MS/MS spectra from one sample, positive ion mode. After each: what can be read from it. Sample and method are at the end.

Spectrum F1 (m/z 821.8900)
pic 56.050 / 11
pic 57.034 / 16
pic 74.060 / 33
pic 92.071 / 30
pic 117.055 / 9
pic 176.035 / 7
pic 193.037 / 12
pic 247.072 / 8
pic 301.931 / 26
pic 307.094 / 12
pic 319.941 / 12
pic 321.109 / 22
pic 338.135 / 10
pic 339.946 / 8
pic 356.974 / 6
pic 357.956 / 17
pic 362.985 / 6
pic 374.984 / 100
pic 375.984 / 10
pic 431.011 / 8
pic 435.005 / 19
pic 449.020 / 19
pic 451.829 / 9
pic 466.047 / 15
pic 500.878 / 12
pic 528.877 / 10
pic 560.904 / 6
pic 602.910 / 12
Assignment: Small ions: 117.055 C5H9O3+, 92.071 C3H10NO2+, 74.060 C3H8NO+, 57.034 C3H5O+, 56.050 C3H6N+. No confident formula. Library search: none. It comes off at 0.5 min.

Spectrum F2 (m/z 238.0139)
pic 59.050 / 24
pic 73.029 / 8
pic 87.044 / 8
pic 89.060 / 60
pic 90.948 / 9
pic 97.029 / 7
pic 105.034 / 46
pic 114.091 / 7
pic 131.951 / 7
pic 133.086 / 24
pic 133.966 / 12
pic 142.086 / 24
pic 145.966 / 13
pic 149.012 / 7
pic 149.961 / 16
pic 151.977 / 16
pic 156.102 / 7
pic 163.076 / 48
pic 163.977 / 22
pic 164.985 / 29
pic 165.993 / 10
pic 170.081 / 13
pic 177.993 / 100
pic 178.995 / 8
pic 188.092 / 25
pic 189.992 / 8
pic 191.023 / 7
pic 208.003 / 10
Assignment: Likely iron adduct ion: FeC6H14O6+. It comes off at 0.4 min.

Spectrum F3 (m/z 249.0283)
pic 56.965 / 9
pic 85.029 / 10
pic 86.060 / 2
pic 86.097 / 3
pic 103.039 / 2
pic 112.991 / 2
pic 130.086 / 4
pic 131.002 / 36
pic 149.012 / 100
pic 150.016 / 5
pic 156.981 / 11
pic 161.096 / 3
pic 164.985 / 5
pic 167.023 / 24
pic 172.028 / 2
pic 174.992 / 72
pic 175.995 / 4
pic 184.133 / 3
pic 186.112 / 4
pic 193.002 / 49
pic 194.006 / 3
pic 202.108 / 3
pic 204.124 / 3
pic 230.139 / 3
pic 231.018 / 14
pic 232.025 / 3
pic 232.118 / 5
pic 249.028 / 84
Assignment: Likely metal adduct ion. It comes off at 0.4 min.

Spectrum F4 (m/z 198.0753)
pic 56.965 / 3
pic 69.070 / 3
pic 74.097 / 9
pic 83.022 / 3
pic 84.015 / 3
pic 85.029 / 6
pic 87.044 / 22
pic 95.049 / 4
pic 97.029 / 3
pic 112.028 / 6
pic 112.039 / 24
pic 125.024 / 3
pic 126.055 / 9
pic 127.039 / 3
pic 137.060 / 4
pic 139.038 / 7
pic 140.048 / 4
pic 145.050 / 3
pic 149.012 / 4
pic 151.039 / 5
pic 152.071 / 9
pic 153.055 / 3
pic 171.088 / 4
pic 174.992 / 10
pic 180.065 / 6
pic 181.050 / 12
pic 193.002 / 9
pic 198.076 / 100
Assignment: Neutral losses: NH3 to 181.050, H2O to 180.065, CH2O2 to 152.071. Tentative formulas, best first: C9H12NO4+ (score 0.86, explains 76%). Assuming C9H12NO4+: fragment formulas: 181.050 C9H9O4+, 180.065 C9H10NO3+, 153.055 C8H9O3+, 152.071 C8H10NO2+, 151.039 C8H7O3+, 145.050 C6H9O4+, 139.038 C7H7O3+, 137.060 C8H9O2+, 127.039 C6H7O3+, 126.055 C6H8NO2+, 125.024 C6H5O3+, 112.039 C5H6NO2+, 97.029 C5H5O2+, 95.049 C6H7O+, 87.044 C4H7O2+, 85.029 C4H5O2+, 69.070 C5H9+. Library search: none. It comes off at 0.4 min.

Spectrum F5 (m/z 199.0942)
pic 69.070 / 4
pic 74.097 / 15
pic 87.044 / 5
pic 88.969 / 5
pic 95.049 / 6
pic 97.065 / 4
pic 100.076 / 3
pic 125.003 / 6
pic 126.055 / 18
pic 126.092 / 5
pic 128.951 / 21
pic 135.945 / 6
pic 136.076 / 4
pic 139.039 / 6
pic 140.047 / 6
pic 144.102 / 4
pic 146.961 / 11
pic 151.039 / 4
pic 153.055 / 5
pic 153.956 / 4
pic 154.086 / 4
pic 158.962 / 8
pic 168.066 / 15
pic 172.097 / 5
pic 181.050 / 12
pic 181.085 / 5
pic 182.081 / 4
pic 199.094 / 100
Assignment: Neutral losses: H2O to 181.085. Small ions: 168.066 C8H10NO3+, 153.055 C8H9O3+, 139.039 C7H7O3+, 126.092 C7H12NO+, 87.044 C4H7O2+, 69.070 C5H9+. No confident formula. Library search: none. It comes off at 0.5 min.

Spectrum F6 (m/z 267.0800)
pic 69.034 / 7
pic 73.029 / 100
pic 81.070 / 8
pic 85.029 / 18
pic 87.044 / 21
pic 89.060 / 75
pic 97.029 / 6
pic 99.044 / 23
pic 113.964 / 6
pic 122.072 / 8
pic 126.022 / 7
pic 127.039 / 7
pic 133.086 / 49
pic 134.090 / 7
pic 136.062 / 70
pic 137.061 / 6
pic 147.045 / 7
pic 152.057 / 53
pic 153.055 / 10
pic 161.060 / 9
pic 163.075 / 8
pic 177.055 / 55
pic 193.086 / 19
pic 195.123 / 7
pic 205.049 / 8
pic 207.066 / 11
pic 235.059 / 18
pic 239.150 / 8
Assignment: Small ions: 136.062 C5H6N5+, 99.044 C5H7O2+, 97.029 C5H5O2+, 89.060 C4H9O2+, 87.044 C4H7O2+, 85.029 C4H5O2+, 81.070 C6H9+, 73.029 C3H5O2+, 69.034 C4H5O+. No confident formula. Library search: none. It comes off at 0.5 min.

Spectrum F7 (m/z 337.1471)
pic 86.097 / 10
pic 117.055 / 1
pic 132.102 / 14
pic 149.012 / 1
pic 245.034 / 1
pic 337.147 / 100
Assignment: Small ions: 132.102 C6H14NO2+, 86.097 C5H12N+. No confident formula. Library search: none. It comes off at 0.4 min.

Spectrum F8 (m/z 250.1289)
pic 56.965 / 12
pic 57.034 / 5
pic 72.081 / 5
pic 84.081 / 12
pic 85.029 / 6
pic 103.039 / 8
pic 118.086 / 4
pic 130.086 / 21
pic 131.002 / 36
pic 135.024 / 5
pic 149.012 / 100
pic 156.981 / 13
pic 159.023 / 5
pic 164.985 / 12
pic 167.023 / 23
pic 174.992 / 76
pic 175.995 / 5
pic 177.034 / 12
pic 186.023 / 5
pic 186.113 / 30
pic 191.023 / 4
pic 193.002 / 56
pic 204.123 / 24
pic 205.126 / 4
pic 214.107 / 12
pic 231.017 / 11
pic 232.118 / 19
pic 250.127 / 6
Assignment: Best ion formula, uncertain: C10H20NO6+. Much of the strong signal is not assigned to this ion. It comes off at 0.4 min.

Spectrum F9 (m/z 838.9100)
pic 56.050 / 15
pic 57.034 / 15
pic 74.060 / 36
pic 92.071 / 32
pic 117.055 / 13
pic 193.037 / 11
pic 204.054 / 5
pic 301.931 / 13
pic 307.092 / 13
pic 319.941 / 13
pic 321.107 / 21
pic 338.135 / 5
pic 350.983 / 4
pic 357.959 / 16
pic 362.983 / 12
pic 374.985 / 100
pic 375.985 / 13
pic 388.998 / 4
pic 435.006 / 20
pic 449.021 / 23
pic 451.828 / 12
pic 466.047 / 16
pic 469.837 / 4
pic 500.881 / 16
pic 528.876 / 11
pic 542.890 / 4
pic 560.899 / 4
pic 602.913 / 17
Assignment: Small ions: 117.055 C5H9O3+, 92.071 C3H10NO2+, 74.060 C3H8NO+, 57.034 C3H5O+, 56.050 C3H6N+. No confident formula. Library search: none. It comes off at 0.5 min.

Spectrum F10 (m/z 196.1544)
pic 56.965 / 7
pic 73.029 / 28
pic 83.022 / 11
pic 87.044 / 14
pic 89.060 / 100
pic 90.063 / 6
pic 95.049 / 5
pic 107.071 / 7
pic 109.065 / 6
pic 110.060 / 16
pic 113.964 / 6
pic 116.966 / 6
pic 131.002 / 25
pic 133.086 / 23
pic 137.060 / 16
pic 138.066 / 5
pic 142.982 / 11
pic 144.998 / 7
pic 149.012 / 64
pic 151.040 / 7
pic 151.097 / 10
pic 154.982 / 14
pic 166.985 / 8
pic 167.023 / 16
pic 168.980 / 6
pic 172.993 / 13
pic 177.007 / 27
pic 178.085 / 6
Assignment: Tentatively 2-[2-(2-Ethoxyethoxy)ethoxy]ethanol, CCOCCOCCOCCO (C8H18O4, [M+NH4]+). It comes off at 0.4 min.

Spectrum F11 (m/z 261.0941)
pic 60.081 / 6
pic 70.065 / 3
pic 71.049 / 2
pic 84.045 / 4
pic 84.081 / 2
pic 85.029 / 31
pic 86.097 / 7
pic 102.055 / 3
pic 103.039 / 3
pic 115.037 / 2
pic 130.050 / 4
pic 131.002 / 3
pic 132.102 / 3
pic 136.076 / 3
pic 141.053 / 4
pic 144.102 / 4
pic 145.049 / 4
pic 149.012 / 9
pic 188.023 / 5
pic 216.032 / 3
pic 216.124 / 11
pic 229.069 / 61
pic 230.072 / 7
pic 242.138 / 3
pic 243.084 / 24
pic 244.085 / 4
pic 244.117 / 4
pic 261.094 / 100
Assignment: Neutral losses: H2O to 243.084, CH4O to 229.069. Small ions: 130.050 C5H8NO3+, 86.097 C5H12N+, 85.029 C4H5O2+, 84.045 C4H6NO+, 70.065 C4H8N+, 60.081 C3H10N+. No confident formula. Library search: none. It comes off at 0.4 min.

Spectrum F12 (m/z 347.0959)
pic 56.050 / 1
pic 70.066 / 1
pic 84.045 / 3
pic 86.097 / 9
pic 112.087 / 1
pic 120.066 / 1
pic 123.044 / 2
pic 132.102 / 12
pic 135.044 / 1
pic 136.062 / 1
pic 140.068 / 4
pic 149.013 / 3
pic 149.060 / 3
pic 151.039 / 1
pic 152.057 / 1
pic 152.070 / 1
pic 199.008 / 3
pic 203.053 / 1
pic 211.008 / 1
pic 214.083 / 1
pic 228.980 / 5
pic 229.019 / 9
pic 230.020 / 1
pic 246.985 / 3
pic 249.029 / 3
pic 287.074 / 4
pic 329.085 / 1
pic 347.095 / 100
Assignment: Neutral losses: H2O to 329.085. Small ions: 120.066 C4H10NO3+, 86.097 C5H12N+, 84.045 C4H6NO+, 70.066 C4H8N+, 56.050 C3H6N+. No confident formula. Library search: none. It comes off at 0.4 min.

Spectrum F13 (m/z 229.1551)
pic 58.066 / 1 "C3H8N+ (loss of C8H13NO3)"
pic 60.081 / 3 "C3H10N+ (loss of C8H11NO3)"
pic 70.066 / 8 "C4H8N+ (loss of C7H13NO3)"
pic 84.081 / 1 "C5H10N+ (loss of C6H11NO3)"
pic 86.060 / 1 "C4H8NO+ (loss of C7H13NO2)"
pic 87.044 / 1 "C4H7O2+ (loss of C7H14N2O)"
pic 98.060 / 1 "C5H8NO+ (loss of C6H13NO2)"
pic 100.076 / 2 "C5H10NO+ (loss of C6H11NO2)"
pic 112.087 / 1
pic 114.055 / 1 "C5H8NO2+ (loss of C6H13NO)"
pic 124.076 / 2 "C7H10NO+ (loss of C4H11NO2)"
pic 135.024 / 1
pic 142.086 / 14 "C7H12NO2+ (loss of C4H9NO)"
pic 143.090 / 1
pic 149.012 / 1
pic 149.060 / 1
pic 154.982 / 3
pic 155.030 / 1
pic 170.081 / 2 "C8H12NO3+ (loss of C3H9N)"
pic 172.993 / 1
pic 194.081 / 2
pic 199.008 / 3
pic 205.987 / 1
pic 209.060 / 6
pic 211.008 / 1
pic 212.092 / 1
pic 212.128 / 1 "C11H18NO3+ (loss of NH3)"
pic 229.155 / 100 "C11H21N2O3+ (precursor)"
Assignment: C11H21N2O3+; most likely C11H20N2O3 as [M+H]+. No structure assigned. It comes off at 0.4 min.

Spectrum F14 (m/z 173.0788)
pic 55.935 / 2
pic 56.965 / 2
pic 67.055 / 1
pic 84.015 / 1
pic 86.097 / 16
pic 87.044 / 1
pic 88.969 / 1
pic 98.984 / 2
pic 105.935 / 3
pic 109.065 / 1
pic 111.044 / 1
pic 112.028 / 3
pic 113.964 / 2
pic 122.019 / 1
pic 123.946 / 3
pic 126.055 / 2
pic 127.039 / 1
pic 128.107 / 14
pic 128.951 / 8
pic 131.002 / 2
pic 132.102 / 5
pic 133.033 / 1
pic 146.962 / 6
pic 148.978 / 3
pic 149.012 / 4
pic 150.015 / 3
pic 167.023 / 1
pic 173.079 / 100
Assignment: Small ions: 127.039 C6H7O3+. No confident formula. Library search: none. It comes off at 0.4 min.

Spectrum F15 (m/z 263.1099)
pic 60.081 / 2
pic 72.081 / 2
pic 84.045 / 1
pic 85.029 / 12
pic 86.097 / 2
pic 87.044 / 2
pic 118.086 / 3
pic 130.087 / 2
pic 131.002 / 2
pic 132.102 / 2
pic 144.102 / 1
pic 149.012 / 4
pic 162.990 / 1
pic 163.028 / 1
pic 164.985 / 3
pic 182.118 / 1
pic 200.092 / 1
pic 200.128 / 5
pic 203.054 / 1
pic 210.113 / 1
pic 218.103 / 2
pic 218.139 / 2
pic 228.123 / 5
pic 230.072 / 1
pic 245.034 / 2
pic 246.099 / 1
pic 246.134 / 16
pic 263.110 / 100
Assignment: Small ions: 144.102 C7H14NO2+, 132.102 C6H14NO2+, 130.087 C6H12NO2+, 118.086 C5H12NO2+, 87.044 C4H7O2+, 86.097 C5H12N+, 85.029 C4H5O2+, 84.045 C4H6NO+, 72.081 C4H10N+, 60.081 C3H10N+. No confident formula. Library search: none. It comes off at 0.4 min.

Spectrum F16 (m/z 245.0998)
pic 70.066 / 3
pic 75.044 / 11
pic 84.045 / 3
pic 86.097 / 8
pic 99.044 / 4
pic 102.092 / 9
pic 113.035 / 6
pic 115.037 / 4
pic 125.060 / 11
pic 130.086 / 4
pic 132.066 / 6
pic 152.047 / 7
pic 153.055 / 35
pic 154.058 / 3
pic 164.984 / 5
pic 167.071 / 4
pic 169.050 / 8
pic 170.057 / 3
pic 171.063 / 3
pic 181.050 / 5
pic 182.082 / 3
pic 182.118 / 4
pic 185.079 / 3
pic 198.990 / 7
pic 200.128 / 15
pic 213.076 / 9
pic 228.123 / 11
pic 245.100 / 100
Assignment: Small ions: 113.035 C4H5N2O2+, 102.092 C5H12NO+, 86.097 C5H12N+, 84.045 C4H6NO+, 75.044 C3H7O2+, 70.066 C4H8N+. No confident formula. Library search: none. It comes off at 0.4 min.

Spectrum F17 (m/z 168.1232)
pic 79.055 / 3
pic 81.034 / 3
pic 81.070 / 4
pic 84.960 / 35
pic 85.029 / 3
pic 89.060 / 100 "C4H9O2+ (loss of C2H9NO2)"
pic 90.063 / 4
pic 95.049 / 4
pic 95.086 / 4
pic 102.970 / 6
pic 105.034 / 16
pic 107.070 / 5 "C4H11O3+ (loss of C2H7NO)"
pic 107.086 / 5
pic 109.029 / 11
pic 109.065 / 5
pic 111.044 / 5
pic 123.081 / 6
pic 125.060 / 4
pic 126.032 / 3
pic 130.982 / 8
pic 133.086 / 10 "C6H13O3+ (loss of H2O + NH3)"
pic 136.040 / 3
pic 141.055 / 17
pic 144.998 / 20
pic 149.012 / 4
pic 150.092 / 4
pic 151.097 / 51 "C6H15O4+ (loss of NH3)"
pic 152.100 / 4
Assignment: Tentatively Triethylene glycol, OCCOCCOCCO (C6H14O4, [M+NH4]+). It comes off at 0.4 min.
Possible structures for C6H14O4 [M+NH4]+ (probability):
Triethylene glycol, OCCOCCOCCO (69%)
none of these (31%)

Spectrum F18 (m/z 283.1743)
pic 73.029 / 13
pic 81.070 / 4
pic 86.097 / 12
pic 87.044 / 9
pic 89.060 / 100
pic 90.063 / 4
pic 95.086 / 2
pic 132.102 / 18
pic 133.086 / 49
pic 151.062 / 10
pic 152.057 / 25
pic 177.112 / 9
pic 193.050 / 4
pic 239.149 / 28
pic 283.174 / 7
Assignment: Small ions: 133.086 C6H13O3+, 132.102 C6H14NO2+, 89.060 C4H9O2+, 87.044 C4H7O2+, 86.097 C5H12N+, 73.029 C3H5O2+. No confident formula. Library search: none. It comes off at 0.4 min.

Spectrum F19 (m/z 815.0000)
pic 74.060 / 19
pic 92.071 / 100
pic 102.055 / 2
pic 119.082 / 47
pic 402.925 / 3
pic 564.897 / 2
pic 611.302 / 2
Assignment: Small ions: 119.082 C4H11N2O2+, 92.071 C3H10NO2+, 74.060 C3H8NO+. No confident formula. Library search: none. It comes off at 0.4 min.

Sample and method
Organism: Homo sapiens
MS platform: Q Exactive
Sample: time: day 5; method: C18 reverse phase, positive ESI, Q Exactive; extract: ethanol-water (9:1); material: feces
Tags: SEED, untargeted metabolomics, fecal
